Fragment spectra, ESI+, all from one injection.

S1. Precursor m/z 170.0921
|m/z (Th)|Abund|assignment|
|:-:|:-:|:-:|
|124.0869|100|C6H10N3+ (CH2O2 lost)|
|83.0606|24|C4H7N2+ (piece *c1cn(C)cn1)|
|109.0758|18|C6H9N2+ (CH3NO2 lost)|
|96.0682|14||
|97.0763|8|C5H9N2+ (piece *Cc1cn(C)cn1)|
|68.0498|5|C4H6N+|
|56.0502|4|C3H6N+|
|125.0702|4||
|81.0451|2||
Annotation: Likely 1-Methyl-L-histidine, Cn1cnc(CC(N)C(=O)O)c1 (C7H11N3O2, [M+H]+). Class: Carboxylic acids and derivatives. (p = 0.88). tR 32.5 min.
Possible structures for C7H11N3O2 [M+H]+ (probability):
  1-Methyl-L-histidine, Cn1cnc(CC(N)C(=O)O)c1 (0.88)
  other (0.12)

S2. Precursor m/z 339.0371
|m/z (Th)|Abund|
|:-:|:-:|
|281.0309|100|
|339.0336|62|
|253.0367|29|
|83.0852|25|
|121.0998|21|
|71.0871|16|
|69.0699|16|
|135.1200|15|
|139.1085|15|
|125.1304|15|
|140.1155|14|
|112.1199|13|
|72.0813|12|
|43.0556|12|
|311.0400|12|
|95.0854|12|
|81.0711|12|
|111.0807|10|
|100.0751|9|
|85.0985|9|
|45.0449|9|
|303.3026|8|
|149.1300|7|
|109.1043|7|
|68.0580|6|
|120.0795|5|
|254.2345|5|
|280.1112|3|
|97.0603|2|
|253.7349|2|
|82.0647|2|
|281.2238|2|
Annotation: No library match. Formula: undetermined. Losses from the precursor: C3H2O3 to 253.0367. By mass alone: 111.0807 C7H11O+, 95.0854 C7H11+, 83.0852 C6H11+, 72.0813 C4H10N+, 69.0699 C5H9+. tR 32.2 min.

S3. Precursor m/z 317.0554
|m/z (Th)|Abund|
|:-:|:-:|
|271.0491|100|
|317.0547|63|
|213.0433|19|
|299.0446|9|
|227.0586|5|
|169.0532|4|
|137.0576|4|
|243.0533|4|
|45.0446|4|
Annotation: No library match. Ranked ion formulas (unconfirmed): C10H13N4O6S+, score 0.20; C12H15Cl2N4O2+, score 0.17. Losses from the precursor: CH2O2 to 271.0491. tR 32.5 min.

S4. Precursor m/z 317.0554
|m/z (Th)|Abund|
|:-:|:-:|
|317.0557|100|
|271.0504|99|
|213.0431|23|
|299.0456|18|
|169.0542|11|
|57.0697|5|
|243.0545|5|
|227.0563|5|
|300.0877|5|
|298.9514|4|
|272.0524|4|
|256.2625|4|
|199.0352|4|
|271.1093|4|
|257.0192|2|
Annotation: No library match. Ranked ion formulas (unconfirmed): C10H13N4O6S+, score 0.14. Losses from the precursor: H2O to 299.0456, CH2O2 to 271.0504. By mass alone: 57.0697 C4H9+. tR 33.1 min.

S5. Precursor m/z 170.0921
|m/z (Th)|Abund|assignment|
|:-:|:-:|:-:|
|124.0869|100|C6H10N3+ (CH2O2 lost)|
|83.0607|22|C4H7N2+ (piece *c1cn(C)cn1)|
|96.0678|13||
|97.0759|12|C5H9N2+ (piece *Cc1cn(C)cn1)|
|109.0752|10|C6H9N2+ (CH3NO2 lost)|
|68.0498|9|C4H6N+|
|56.0495|6|C3H6N+|
|95.0595|4||
|170.0893|3||
|41.0389|3||
Annotation: Likely 1-Methyl-L-histidine, Cn1cnc(CC(N)C(=O)O)c1 (C7H11N3O2, [M+H]+). Class: Carboxylic acids and derivatives. (p = 0.88). tR 33.0 min.
Possible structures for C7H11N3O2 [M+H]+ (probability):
  1-Methyl-L-histidine, Cn1cnc(CC(N)C(=O)O)c1 (0.88)
  other (0.12)

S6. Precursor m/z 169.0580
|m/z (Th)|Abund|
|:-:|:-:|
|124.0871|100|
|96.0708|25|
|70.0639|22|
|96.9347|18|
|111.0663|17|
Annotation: Composition C5H10N2NaO3+; not identified further. Another ion of the same compound would help confirm this. Much of the strong signal is not assigned to this ion. tR 32.9 min.

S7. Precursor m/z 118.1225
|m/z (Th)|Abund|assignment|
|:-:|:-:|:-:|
|59.0734|100||
|58.0655|70|C3H8N+ (C3H8O lost)|
|44.0502|18|C2H6N+ (C4H10O lost)|
|72.0812|12|C4H10N+ (C2H6O lost)|
|100.1124|11|C6H14N+ (H2O lost)|
|45.0339|8|C2H5O+ (C4H11N lost)|
|74.0967|6|C4H12N+ (C2H4O lost)|
|118.1217|3|C6H16NO+ (precursor)|
Annotation: Likely N,N-Diethylethanolamine, CCN(CC)CCO (C6H15NO, [M+H]+). Class: Organonitrogen compounds. (p = 0.80). tR 32.4 min.
Possible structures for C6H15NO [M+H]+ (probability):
  N,N-Diethylethanolamine, CCN(CC)CCO (0.80)
  other (0.20)

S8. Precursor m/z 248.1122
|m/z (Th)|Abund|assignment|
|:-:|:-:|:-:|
|136.0742|100||
|202.1060|75|C9H16NO4+ (CH2O2 lost)|
|70.0657|52|C4H8N+|
|97.0272|46|C5H5O2+|
|166.0874|43||
|86.0602|42|C4H8NO+|
|98.0591|42|C5H8NO+|
|182.0780|37||
|174.0798|37||
|138.0533|35||
|45.0344|34|C2H5O+|
|110.0471|34||
|230.1041|33||
|140.0713|33|C7H10NO2+|
|156.0655|33|C7H10NO3+ (C3H8O3 lost)|
|83.0847|32|C6H11+|
|104.0702|28|C4H10NO2+|
|248.1105|26|C10H18NO6+ (precursor)|
|116.0674|21||
|126.0549|20|C6H8NO2+|
|42.0333|20|C2H4N+|
|57.0344|19|C3H5O+|
|142.0814|15||
|81.0319|14||
|59.0344|12||
|95.0480|12|C6H7O+|
|190.1153|9||
|84.0416|8||
|87.0297|6||
|111.0776|6||
|124.0860|5||
|99.0443|4||
|184.0982|3||
|111.8412|3||
|230.1609|3||
|136.1172|2||
Annotation: Ion C10H18NO6+, likely [M+H]+ of C10H17NO6; structure open. (p = 0.72). tR 33.1 min.

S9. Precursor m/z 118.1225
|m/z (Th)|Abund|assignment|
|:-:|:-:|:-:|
|59.0732|100||
|58.0656|89|C3H8N+ (C3H8O lost)|
|44.0506|26||
|72.0816|12|C4H10N+ (C2H6O lost)|
|100.1124|8|C6H14N+ (H2O lost)|
|45.0341|8|C2H5O+ (C4H11N lost)|
|118.1223|6|C6H16NO+ (precursor)|
|74.0971|6|C4H12N+ (C2H4O lost)|
|102.0553|2||
Annotation: Likely N,N-Diethylethanolamine, CCN(CC)CCO (C6H15NO, [M+H]+). (p = 0.80). tR 33.0 min.
Possible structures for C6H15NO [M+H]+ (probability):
  N,N-Diethylethanolamine, CCN(CC)CCO (0.80)
  other (0.20)

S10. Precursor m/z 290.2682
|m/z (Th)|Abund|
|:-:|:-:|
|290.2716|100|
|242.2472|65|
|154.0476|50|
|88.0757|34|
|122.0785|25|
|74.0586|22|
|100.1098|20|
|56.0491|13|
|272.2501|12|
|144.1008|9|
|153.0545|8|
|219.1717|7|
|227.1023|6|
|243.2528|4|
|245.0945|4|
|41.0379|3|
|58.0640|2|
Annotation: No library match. Formula: undetermined. By mass alone: 88.0757 C4H10NO+, 56.0491 C3H6N+. tR 32.8 min.

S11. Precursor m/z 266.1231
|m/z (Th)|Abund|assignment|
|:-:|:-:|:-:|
|97.0284|100|C5H5O2+|
|248.1106|94||
|230.0983|73||
|202.1073|69|C9H16NO4+ (CH2O2 + H2O lost)|
|70.0647|42|C4H8N+|
|208.1308|38||
|116.0672|36||
|156.1000|31||
|58.0646|28|C3H8N+|
|45.0342|28|C2H5O+|
|184.0950|25||
|100.0480|22||
|152.0679|21||
|212.0980|19||
|98.0589|18|C5H8NO+|
|174.0724|17||
|142.0852|15|C7H12NO2+|
|69.0339|14|C4H5O+|
|86.0600|12|C4H8NO+|
|124.0765|11|C7H10NO+|
|220.1084|10||
|55.0544|10|C4H7+|
|182.0796|9||
|87.0328|9||
|166.0844|9||
|231.1075|8||
|138.0513|8||
|146.0749|8||
|185.0998|7||
|221.1251|3||
|152.0997|3||
|78.9283|3||
|230.1396|3||
|208.1852|2||
Annotation: Ion C10H20NO7+, likely [M+H]+ of C10H19NO7; structure open. (p = 0.80). tR 33.2 min.

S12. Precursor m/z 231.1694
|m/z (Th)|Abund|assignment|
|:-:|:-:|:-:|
|70.0655|100|C4H8N+|
|173.1265|61||
|43.0189|41|C2H3O+|
|58.0658|23|C3H8N+|
|116.0704|23|C5H10NO2+|
|71.0675|22||
|190.1087|19||
|84.0779|18||
|213.1556|13||
|134.0686|13||
|98.0957|10|C6H12N+|
|158.9946|10||
|142.0848|10||
|69.0686|6||
|189.1061|6||
|172.0885|5||
|185.1236|4||
|125.0875|4||
Annotation: Ion formula probably C11H23N2O3+. A better scan would help confirm this. (p = 0.73). tR 33.4 min.

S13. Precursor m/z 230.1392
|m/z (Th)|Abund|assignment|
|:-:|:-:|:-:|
|230.1402|100|C12H16N5+ (precursor)|
|70.0641|75|C4H8N+|
|71.0682|46||
|82.0652|25|C5H8N+|
|79.0545|24|C6H7+|
|124.0851|22||
|42.0338|22|C2H4N+|
|149.0826|19|C7H9N4+ (C5H7N lost)|
|107.0604|19|C6H7N2+|
|166.0880|19||
|110.0585|18|C4H6N4+•|
|116.0717|18||
|86.0595|17||
|43.0553|15|C3H7+|
|100.0729|15||
|148.0839|11||
|126.0502|10||
|112.0403|10||
|87.0561|9||
|137.0831|9|C6H9N4+ (C6H7N lost)|
|185.0621|5||
|116.1147|3||
|197.9968|2||
|108.0419|2||
|148.1093|2||
Annotation: Ion formula probably C12H16N5+. A better scan would help confirm this. (p = 0.77). tR 33.2 min.

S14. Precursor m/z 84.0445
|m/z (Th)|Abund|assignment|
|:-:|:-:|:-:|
|56.0501|100|C3H6N+ (CO lost)|
|41.0393|29|C3H5+ (HNCO lost)|
|84.0448|27|C4H6NO+ (precursor)|
|55.0183|4||
Annotation: Ion C4H6NO+, likely [M+H]+ of C4H5NO; structure open. (p = 0.78). tR 33.3 min.
Possible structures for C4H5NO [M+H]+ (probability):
  1H-pyrrol-2-ol, Oc1ccc[nH]1 (0.06)
  3-methylideneazetidin-2-one, C=C1CNC1=O (0.05)
  allyl isocyanate, C=CCN=C=O (0.04)
  other (0.85)

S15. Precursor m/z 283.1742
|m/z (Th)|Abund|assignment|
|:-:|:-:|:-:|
|45.0341|100|C2H5O+|
|89.0601|35|C4H9O2+|
|177.0857|15||
|129.1020|9||
|61.0401|9||
|195.1214|8|C8H19O5+ (C4H8O2 lost)|
|97.0655|6|C6H9O+|
|224.0979|5||
|133.0809|5||
|214.0480|4||
|43.0189|3||
Annotation: [M+H]+ of C12H26O7; best candidate, uncertain: Hexaethylene glycol, OCCOCCOCCOCCOCCOCCO. Class: Organooxygen compounds. (p = 0.68). tR 32.6 min.
Possible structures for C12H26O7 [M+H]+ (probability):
  Hexaethylene glycol, OCCOCCOCCOCCOCCOCCO (0.68)
  other (0.32)

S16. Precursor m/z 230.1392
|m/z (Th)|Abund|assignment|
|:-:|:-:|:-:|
|230.1381|100|C12H16N5+ (precursor)|
|82.0658|29|C5H8N+|
|124.0849|13||
|148.0858|10|C8H10N3+ (C4H6N2 lost)|
|70.0641|9|C4H8N+|
|149.0814|8|C7H9N4+ (C5H7N lost)|
|112.0413|6||
|127.0304|6||
|58.0654|5|C3H8N+|
|189.1114|4||
|62.0597|4||
|56.0494|3|C3H6N+|
|206.1183|3||
|172.0817|3||
|95.0682|2||
|149.1053|1||
|148.1191|1||
|200.1557|1||
Annotation: Ion C12H16N5+, likely [M+H]+ of C12H15N5; structure open. Class: Diazines. A better scan would help confirm this. (p = 0.90). tR 32.6 min.
Possible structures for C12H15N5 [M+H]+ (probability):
  Cc1cc(C)nc(Nc2nc(C)cc(C)n2)n1 (0.44)
  Cc1cc(Nc2cc(C)nc(C)n2)nc(C)n1 (0.05)
  Cc1cc(Nc2nc(C)cc(C)n2)nc(C)n1 (in silico) (0.04)
  other (0.47)

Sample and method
Organism: Homo sapiens
MS platform: 6545 Q-TOF LC/MS
Dose: 15 uL injection
Project: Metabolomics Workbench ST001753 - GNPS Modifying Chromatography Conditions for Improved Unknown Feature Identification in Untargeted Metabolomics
